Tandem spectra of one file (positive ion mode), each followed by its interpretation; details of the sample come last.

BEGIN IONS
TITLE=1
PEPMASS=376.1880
312.191 364
294.178 142 C15H24N3O3+ loss of C4H2O2
279.133 177 C14H19N2O4+ loss of C5H7NO
267.135 142
261.129 133
233.129 999 C13H17N2O2+
229.157 327
181.098 149 C9H13N2O2+
155.081 198 C7H11N2O2+
153.102 332 C8H13N2O+
136.076 989 C8H10NO+
125.070 237 C6H9N2O+
120.081 132 C8H10N+
116.071 245 C5H10NO2+
END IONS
Tentatively Pro-Tyr-Pro, O=C(NC(Cc1ccc(O)cc1)C(=O)N1CCCC1C(=O)O)C1CCCN1 or a related isomer (C19H25N3O5, [M+H]+). A better scan would help confirm this. (p = 0.54). It comes off at 1.9 min.
Ranked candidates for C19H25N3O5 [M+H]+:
- Pro-Tyr-Pro, O=C(NC(Cc1ccc(O)cc1)C(=O)N1CCCC1C(=O)O)C1CCCN1: 54%
- Tyr-Pro-Pro, NC(Cc1ccc(O)cc1)C(=O)N1CCCC1C(=O)N1CCCC1C(=O)O: 6%
- something else: 40%

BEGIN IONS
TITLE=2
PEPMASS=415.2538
316.186 432 C14H26N3O5+ loss of C5H9NO
298.175 98 C14H24N3O4+
244.128 79 C10H18N3O4+
229.156 77
219.111 332
211.144 283 C11H19N2O2+
203.102 71 C8H15N2O4+
201.125 94 C9H17N2O3+
197.129 325 C10H17N2O2+
184.152 152
183.149 999 C10H19N2O+
173.091 71 C7H13N2O3+
169.133 254 C9H17N2O+
110.071 95 C5H8N3+
END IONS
Ion C19H35N4O6+, likely [M+H]+ of C19H34N4O6; structure open. Class: Polypeptides. (p = 0.88). It comes off at 2.0 min.

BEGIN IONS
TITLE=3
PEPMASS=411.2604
214.127 108
213.124 999 C10H17N2O3+
199.144 30
197.129 40 C10H17N2O2+
171.150 102 C9H19N2O+
116.070 163 C5H10NO2+
END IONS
Likely CC(C)C(N)C(=O)NC(C(=O)N1CCCC1C(=O)N1CCCC1C(=O)O)C(C)C or a close isomer (C20H34N4O5, [M+H]+). Class: Polypeptides. (p = 0.77). It comes off at 2.0 min.
Ranked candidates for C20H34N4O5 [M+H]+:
- CC(C)C(N)C(=O)NC(C(=O)N1CCCC1C(=O)N1CCCC1C(=O)O)C(C)C: 77%
- something else: 23%

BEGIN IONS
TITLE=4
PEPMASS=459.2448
262.126 293
261.124 999
245.112 212 C10H17N2O5+
233.129 94 C13H17N2O2+
218.121 84
217.118 992 C9H17N2O4+
215.140 296 C10H19N2O3+
198.133 84
197.129 556 C10H17N2O2+
187.144 110 C9H19N2O2+
155.081 96 C7H11N2O2+
136.076 196 C8H10NO+
107.050 137 C7H7O+
86.096 91 C5H12N+
END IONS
Ion C20H35N4O8+, likely [M+H]+ of C20H34N4O8; structure open. Class: Polypeptides. A better scan would help confirm this. (p = 0.92). It comes off at 2.0 min.
Ranked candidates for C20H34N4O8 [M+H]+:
- CCC(C)C(NC(=O)C(N)CCC(=O)O)C(=O)N1CCCC1C(=O)NC(C(=O)O)C(C)O (in silico): 8%
- CC(C)CC(NC(=O)C(N)CCC(=O)O)C(=O)N1CCCC1C(=O)NC(C(=O)O)C(C)O (in silico): 5%
- something else: 87%

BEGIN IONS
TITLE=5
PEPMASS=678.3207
678.320 760 precursor
435.197 817
417.186 544
407.202 391
389.193 262
357.215 159
332.144 447
323.117 203
322.115 727
304.105 807
245.132 167
244.130 999
235.085 347
185.092 174 C8H13N2O3+
END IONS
Ion formula probably C29H44N9O10+. (p = 0.61). It comes off at 2.1 min.

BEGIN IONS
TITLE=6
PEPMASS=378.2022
279.134 59 C14H19N2O4+ loss of C5H9NO
271.073 54
261.120 65
235.144 212 C13H19N2O2+
221.104 130
176.082 93 C9H10N3O+
171.079 36
169.132 42 C9H17N2O+
137.079 168
136.076 999 C8H10NO+
129.100 43
119.050 52 C8H7O+
116.071 293 C5H10NO2+
110.072 142 C5H8N3+
END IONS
Likely Tyr-Val-Pro, CC(C)C(NC(=O)C(N)Cc1ccc(O)cc1)C(=O)N1CCCC1C(=O)O or a close isomer (C19H27N3O5, [M+H]+). Class: Carboxylic acids and derivatives. (p = 0.74). It comes off at 2.1 min.
Ranked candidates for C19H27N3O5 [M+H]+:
- Tyr-Val-Pro, CC(C)C(NC(=O)C(N)Cc1ccc(O)cc1)C(=O)N1CCCC1C(=O)O: 74%
- something else: 26%

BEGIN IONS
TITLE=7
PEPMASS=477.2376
249.090 176
230.158 129
229.155 999 C11H21N2O3+
217.099 259
214.053 210 C9H12NO3S+
185.093 79 C8H13N2O3+
183.150 65 C10H19N2O+
168.066 268 C8H10NO3+
157.098 256 C7H13N2O2+
151.063 453 C6H7N4O+
150.055 322 C8H8NO2+
144.081 427 C10H10N+
124.039 82 C6H6NO2+
120.080 92 C8H10N+
END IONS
Ion C20H37N4O7S+, likely [M+H]+ of C20H36N4O7S; structure open. Class: Polypeptides. A better scan would help confirm this. (p = 0.86). It comes off at 2.1 min.
Ranked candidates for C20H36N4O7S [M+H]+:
- CCC(C)C(NC(=O)C1CCCN1C(=O)C(CCS(C)=O)NC(=O)C(N)C(C)O)C(=O)O (in silico): 7%
- CC(C)CC(NC(=O)C1CCCN1C(=O)C(CCS(C)=O)NC(=O)C(N)C(C)O)C(=O)O (in silico): 3%
- something else: 90%

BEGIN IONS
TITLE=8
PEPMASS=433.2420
433.242 999 precursor
337.190 87
336.189 515
320.193 45 C15H27N3NaO3+
261.123 62
240.139 37
239.137 231
235.104 174
173.128 92
159.091 41
150.051 39
138.053 177
129.102 49 C6H13N2O+
110.070 42
END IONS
Tentatively CC(C)C(N)C(=O)NC(C(=O)N1CCCC1C(=O)N1CCCC1C(=O)O)C(C)C or a related isomer (C20H34N4O5, [M+Na]+). Class: Polypeptides. (p = 0.51). It comes off at 2.2 min.
Ranked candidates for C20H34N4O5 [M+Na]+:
- CC(C)C(N)C(=O)NC(C(=O)N1CCCC1C(=O)N1CCCC1C(=O)O)C(C)C: 42%
- something else: 58%

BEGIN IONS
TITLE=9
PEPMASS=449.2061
247.108 304 C10H19N2O3S+
215.139 150 C10H19N2O3+
203.103 579 C8H15N2O4+
199.108 160 C9H15N2O3+
185.092 999 C8H13N2O3+
175.108 775 C7H15N2O3+
173.128 224 C8H17N2O2+
159.077 232 C6H11N2O3+
157.099 305 C7H13N2O2+
141.066 303 C6H9N2O2+
130.087 527 C6H12NO2+
129.103 197 C6H13N2O+
116.071 719 C5H10NO2+
104.054 507 C4H10NS+
END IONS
Tentatively CSCCC(NC(=O)C(NC(=O)C(N)C(C)O)C(C)O)C(=O)N1CCCC1C(=O)O or a related isomer (C18H32N4O7S, [M+H]+). Class: Carboxylic acids and derivatives. (p = 0.56). It comes off at 2.2 min.
Ranked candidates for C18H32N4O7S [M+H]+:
- CSCCC(NC(=O)C(NC(=O)C(N)C(C)O)C(C)O)C(=O)N1CCCC1C(=O)O: 56%
- something else: 44%

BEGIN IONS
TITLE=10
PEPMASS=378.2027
269.161 46
249.098 81
235.143 135 C13H19N2O2+
221.104 218
204.079 44
176.083 87 C9H10N3O+
146.061 42 C9H8NO+
137.078 65
136.076 999 C8H10NO+
129.102 81 C6H13N2O+
120.080 84 C8H10N+
116.071 150 C5H10NO2+
110.072 173 C5H8N3+
102.056 57 C4H8NO2+
END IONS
Tentatively Tyr-Val-Pro, CC(C)C(NC(=O)C(N)Cc1ccc(O)cc1)C(=O)N1CCCC1C(=O)O or a related isomer (C19H27N3O5, [M+H]+). Class: Carboxylic acids and derivatives. (p = 0.50). It comes off at 2.3 min.
Ranked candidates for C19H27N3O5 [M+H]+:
- Tyr-Val-Pro, CC(C)C(NC(=O)C(N)Cc1ccc(O)cc1)C(=O)N1CCCC1C(=O)O: 50%
- Val-Tyr-Pro, CC(C)C(N)C(=O)NC(Cc1ccc(O)cc1)C(=O)N1CCCC1C(=O)O: 12%
- something else: 38%

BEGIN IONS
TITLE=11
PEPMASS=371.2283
270.177 154
258.145 145 C11H20N3O4+
243.168 151 C12H23N2O3+
240.136 374
222.127 121 C16H16N+
195.112 104 C10H15N2O2+
156.077 193 C6H10N3O2+
155.081 175 C7H11N2O2+
139.084 141
129.103 999 C6H13N2O+
128.094 108
127.089 173
110.072 203 C5H8N3+
84.082 381 C5H10N+
END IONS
Ion formula probably C17H31N4O5+. This spectrum alone may not be enough to confirm it. (p = 0.56). It comes off at 2.3 min.

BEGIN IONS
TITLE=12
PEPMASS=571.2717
428.213 568 C18H30N5O7+
367.158 180
331.162 438
286.103 223 C11H16N3O6+
268.093 647 C11H14N3O5+
258.109 187 C10H16N3O5+
245.128 376
234.108 171 C8H16N3O5+
227.103 328
226.117 203
217.133 562 C13H17N2O+
199.107 278 C9H15N2O3+
187.109 999 C8H15N2O3+
120.080 166 C8H10N+
END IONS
Ion formula probably C24H39N6O10+. A better scan would help confirm this. (p = 0.67). It comes off at 2.3 min.

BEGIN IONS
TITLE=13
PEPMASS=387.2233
229.193 197 C12H25N2O2+
229.154 999 C11H21N2O3+
217.117 443 C9H17N2O4+
209.093 213 C10H13N2O3+
183.150 267 C10H19N2O+
167.082 202 C8H11N2O2+
159.077 195 C6H11N2O3+
143.123 319
129.101 416 C6H13N2O+
120.081 206 C8H10N+
110.072 356 C5H8N3+
101.069 210 C4H9N2O+
98.059 218
84.081 211 C5H10N+
END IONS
Ion C17H31N4O6+, likely [M+H]+ of C17H30N4O6; structure open. A better scan would help confirm this. (p = 0.82). It comes off at 2.3 min.

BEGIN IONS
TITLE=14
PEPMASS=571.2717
428.215 648
367.160 203
340.184 188
339.165 261
331.160 461
286.104 436 C11H16N3O6+
268.093 579 C11H14N3O5+
245.128 360 C14H17N2O2+
234.111 224
227.104 314
217.133 589 C13H17N2O+
187.108 999 C8H15N2O3+
185.057 225
120.082 261 C8H10N+
END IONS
Ion formula probably C24H39N6O10+. A better scan would help confirm this. (p = 0.52). It comes off at 2.3 min.

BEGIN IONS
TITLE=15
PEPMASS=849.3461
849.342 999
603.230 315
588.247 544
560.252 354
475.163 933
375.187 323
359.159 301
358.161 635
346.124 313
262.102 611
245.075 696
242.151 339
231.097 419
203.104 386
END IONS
Ion formula probably C33H53N8O18+. (p = 0.67). It comes off at 2.4 min.

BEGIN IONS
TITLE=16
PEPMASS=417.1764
303.097 681 C15H15N2O5+
256.145 554 C15H18N3O+
245.111 177 C10H17N2O5+
229.155 565
211.119 129
197.129 142 C10H17N2O2+
170.059 161
160.093 164
159.092 999 C10H11N2+
141.066 131 C6H9N2O2+
132.081 169 C9H10N+
129.102 185 C6H13N2O+
125.072 186 C6H9N2O+
84.081 165 C5H10N+
END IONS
Likely O=C(O)CC(NC(=O)C(Cc1c[nH]c2ccccc12)NC(=O)C1CCCN1)C(=O)O or a close isomer (C20H24N4O6, [M+H]+). (p = 0.71). It comes off at 2.4 min.
Ranked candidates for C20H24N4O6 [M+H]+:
- O=C(O)CC(NC(=O)C(Cc1c[nH]c2ccccc12)NC(=O)C1CCCN1)C(=O)O: 71%
- something else: 29%

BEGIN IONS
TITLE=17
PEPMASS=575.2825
575.283 309 precursor
429.218 376
428.213 999
331.161 875
246.132 262
245.129 552 C14H17N2O2+
234.107 170 C8H16N3O5+
227.105 159
226.118 440 C10H16N3O3+
218.135 242
217.134 809 C13H17N2O+
216.098 158 C8H14N3O4+
126.055 141 C6H8NO2+
120.081 559 C8H10N+
END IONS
Likely NC(=O)CCC(NC(=O)C1CCCN1C(=O)C1CCCN1C(=O)C(N)Cc1ccccc1)C(=O)NC(CO)C(=O)O or a close isomer (C27H38N6O8, [M+H]+). Class: Polypeptides. (p = 0.75). It comes off at 2.4 min.
Ranked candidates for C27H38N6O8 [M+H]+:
- NC(=O)CCC(NC(=O)C1CCCN1C(=O)C1CCCN1C(=O)C(N)Cc1ccccc1)C(=O)NC(CO)C(=O)O: 75%
- something else: 25%

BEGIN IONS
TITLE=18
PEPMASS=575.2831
575.281 290 precursor
429.217 227
428.212 999
331.161 887
246.130 129
245.128 523 C14H17N2O2+
234.109 219 C8H16N3O5+
227.104 124
226.120 388 C10H16N3O3+
218.137 137
217.134 696 C13H17N2O+
217.084 152
198.124 131 C9H16N3O2+
120.081 362 C8H10N+
END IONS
Likely NC(=O)CCC(NC(=O)C1CCCN1C(=O)C1CCCN1C(=O)C(N)Cc1ccccc1)C(=O)NC(CO)C(=O)O or a close isomer (C27H38N6O8, [M+H]+). Class: Polypeptides. (p = 0.75). It comes off at 2.5 min.
Ranked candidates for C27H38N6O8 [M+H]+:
- NC(=O)CCC(NC(=O)C1CCCN1C(=O)C1CCCN1C(=O)C(N)Cc1ccccc1)C(=O)NC(CO)C(=O)O: 75%
- something else: 25%

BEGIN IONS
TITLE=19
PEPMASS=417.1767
320.124 206 C15H18N3O5+ loss of C5H7NO
304.101 161
303.097 892 C15H15N2O5+
284.140 160 C16H18N3O2+
256.143 475 C15H18N3O+
245.113 112 C10H17N2O5+
229.154 415
170.059 259 C11H8NO+
159.091 999 C10H11N2+
144.082 240 C10H10N+
132.079 177 C9H10N+
130.066 135 C9H8N+
129.102 139 C6H13N2O+
125.071 485 C6H9N2O+
END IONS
Likely O=C(O)CC(NC(=O)C(Cc1c[nH]c2ccccc12)NC(=O)C1CCCN1)C(=O)O or a close isomer (C20H24N4O6, [M+H]+). (p = 0.73). It comes off at 2.5 min.
Ranked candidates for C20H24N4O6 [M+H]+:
- O=C(O)CC(NC(=O)C(Cc1c[nH]c2ccccc12)NC(=O)C1CCCN1)C(=O)O: 73%
- something else: 27%

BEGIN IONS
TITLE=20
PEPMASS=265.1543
244.162 117
209.131 65 C11H17N2O2+ loss of C3H4O
147.113 179 C6H15N2O2+
130.088 80 C6H12NO2+
130.068 58
129.103 107 C6H13N2O+
121.085 169
120.081 999 C8H10N+
116.071 185 C5H10NO2+
110.071 168
107.059 62
103.055 191 C8H7+
86.097 76 C5H12N+
84.082 72 C5H10N+
END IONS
Ion C14H21N2O3+, likely [M+H]+ of C14H20N2O3; structure open. (p = 0.88). It comes off at 2.5 min.
Ranked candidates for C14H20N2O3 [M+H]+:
- Phenylalanylvaline, CC(C)C(NC(=O)C(N)Cc1ccccc1)C(=O)O: 16%
- 2-[(3-amino-2-methylbutanoyl)amino]-3-phenylpropanoic acid, CC(N)C(C)C(=O)NC(Cc1ccccc1)C(=O)O: 4%
- Valylphenylalanine, CC(C)C(N)C(=O)NC(Cc1ccccc1)C(=O)O: 4%
- 2-(5-aminopentanoylamino)-3-phenylpropanoic acid, NCCCCC(=O)NC(Cc1ccccc1)C(=O)O: 4%
- something else: 72%

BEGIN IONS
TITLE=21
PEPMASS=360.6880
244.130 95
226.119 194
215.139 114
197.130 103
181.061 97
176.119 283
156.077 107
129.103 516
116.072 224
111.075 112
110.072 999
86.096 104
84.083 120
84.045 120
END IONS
Fragments with one fitting formula: 116.072 C5H10NO2+, 86.096 C5H12N+, 84.083 C5H10N+. It comes off at 2.5 min.

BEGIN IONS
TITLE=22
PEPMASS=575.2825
575.281 265 precursor
429.216 209
428.214 999
332.164 128
331.162 650
245.129 513 C14H17N2O2+
244.130 141 C10H18N3O4+
226.119 321 C10H16N3O3+
217.133 828 C13H17N2O+
217.083 139
216.100 147
198.123 128 C9H16N3O2+
195.113 151 C10H15N2O2+
120.081 378 C8H10N+
END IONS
Likely NC(=O)CCC(NC(=O)C1CCCN1C(=O)C1CCCN1C(=O)C(N)Cc1ccccc1)C(=O)NC(CO)C(=O)O or a close isomer (C27H38N6O8, [M+H]+). Class: Polypeptides. (p = 0.76). It comes off at 2.6 min.
Ranked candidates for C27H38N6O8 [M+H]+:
- NC(=O)CCC(NC(=O)C1CCCN1C(=O)C1CCCN1C(=O)C(N)Cc1ccccc1)C(=O)NC(CO)C(=O)O: 76%
- something else: 24%

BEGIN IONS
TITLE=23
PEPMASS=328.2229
230.158 159
229.153 407 C11H21N2O3+ loss of C5H9NO
213.158 86 C11H21N2O2+
209.091 64
186.169 71
185.165 683 C10H21N2O+
156.082 69 C11H10N+
136.074 87 C8H10NO+
129.101 148 C6H13N2O+
117.074 63
116.070 999 C5H10NO2+
113.109 75
110.073 84
86.096 531 C5H12N+
END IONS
Ion C16H30N3O4+, likely [M+H]+ of C16H29N3O4; structure open. Class: Carboxylic acids and derivatives. (p = 0.93). It comes off at 2.6 min.
Ranked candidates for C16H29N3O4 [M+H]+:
- Val-Leu-Pro, CC(C)CC(NC(=O)C(N)C(C)C)C(=O)N1CCCC1C(=O)O: 25%
- Val-Ile-Pro, CCC(C)C(NC(=O)C(N)C(C)C)C(=O)N1CCCC1C(=O)O: 10%
- something else: 65%

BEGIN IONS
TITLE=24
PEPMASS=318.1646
301.172 178
300.170 999
255.113 206
244.165 320 C11H22N3O3+ loss of C2H2O3
227.118 504
217.133 178
181.098 162 C9H13N2O2+
153.102 291 C8H13N2O+
147.113 175 C6H15N2O2+
130.086 169 C6H12NO2+
130.065 160 C9H8N+
129.103 234 C6H13N2O+
125.071 234 C6H9N2O+
120.080 325 C8H10N+
END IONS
Ion formula probably C13H24N3O6+. A better scan would help confirm this. (p = 0.64). It comes off at 2.7 min.

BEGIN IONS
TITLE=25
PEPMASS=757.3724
757.372 999 precursor
670.337 256
638.313 150 C28H44N7O10+
573.288 160
525.272 154
524.270 553
496.275 151
411.187 560
324.155 157
314.170 175
282.144 183
227.103 289
185.092 700 C8H13N2O3+
157.098 892 C7H13N2O2+
END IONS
Ion C32H53N8O13+, likely [M+H]+ of C32H52N8O13; structure open. A better scan would help confirm this. (p = 0.88). It comes off at 2.9 min.

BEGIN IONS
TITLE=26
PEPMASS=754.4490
754.447 138 precursor
492.317 50
395.264 117
393.248 34
367.270 53
361.194 184
360.191 999
297.199 68
296.196 308
263.139 193 C14H19N2O3+
197.129 230 C10H17N2O2+
169.134 82 C9H17N2O+
END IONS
Ion C39H60N7O8+, likely [M+H]+ of C39H59N7O8; structure open. Class: Polypeptides. (p = 0.88). It comes off at 4.0 min.
Ranked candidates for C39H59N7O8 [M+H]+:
- CC(C)C(N)C(=O)N1CCCC1C(=O)NC(C(=O)NC(C(=O)N1CCCC1C(=O)N1CCCC1C(=O)NC(Cc1ccccc1)C(=O)O)C(C)C)C(C)C (in silico): 12%
- something else: 88%

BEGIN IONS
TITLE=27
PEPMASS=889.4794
889.479 250 precursor
628.351 101
627.348 289
530.294 39
399.201 55
384.231 163
383.229 999
360.191 54
286.175 96
263.139 75
245.128 100
229.155 286
217.133 104 C13H17N2O+
155.081 54 C7H11N2O2+
END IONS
Tentatively CCC(C)C(NC(=O)C1CCCN1C(=O)CNC(=O)C1CCCN1C(=O)C(Cc1ccccc1)NC(=O)C1CCCN1C(=O)C(Cc1ccc(O)cc1)NC(=O)C(N)C(C)C)C(=O)O or a related isomer (C46H64N8O10, [M+H]+). Class: Carboxylic acids and derivatives. (p = 0.51). It comes off at 4.1 min.
Ranked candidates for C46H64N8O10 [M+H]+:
- CCC(C)C(NC(=O)C1CCCN1C(=O)CNC(=O)C1CCCN1C(=O)C(Cc1ccccc1)NC(=O)C1CCCN1C(=O)C(Cc1ccc(O)cc1)NC(=O)C(N)C(C)C)C(=O)O: 38%
- something else: 62%

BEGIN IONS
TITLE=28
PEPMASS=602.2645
360.191 741
337.223 334
326.207 288
263.139 624 C14H19N2O3+
245.128 457 C14H17N2O2+
235.142 285
229.154 612 C11H21N2O3+
217.135 999
215.139 248 C10H19N2O3+
211.143 264
183.150 510 C10H19N2O+
136.077 346 C8H10NO+
116.070 511 C5H10NO2+
86.097 256 C5H12N+
END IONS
Ion formula probably C29H40N5O7S+. (p = 0.51). It comes off at 4.2 min.

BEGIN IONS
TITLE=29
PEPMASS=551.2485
551.248 999 precursor
534.236 235
533.234 547 C27H34N4NaO6+ loss of H2O
439.166 185
438.164 721
421.157 175
420.150 311 C21H23N3NaO5+
326.207 201
323.100 311
305.089 291
251.134 380
229.161 203
129.101 289 C6H13N2O+
86.097 322 C5H12N+
END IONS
Ion C27H36N4NaO7+, likely [M+Na]+ of C27H36N4O7; structure open. A better scan would help confirm this. (p = 0.77). It comes off at 4.5 min.

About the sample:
Source given for the study: environmental samples
Mass spectrometer: maXis
Preparation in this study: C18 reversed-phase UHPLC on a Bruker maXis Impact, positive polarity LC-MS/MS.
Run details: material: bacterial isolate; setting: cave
Title: Cave Bacteria Metabolic Profiling
Keywords: Cave Bacteria
Repository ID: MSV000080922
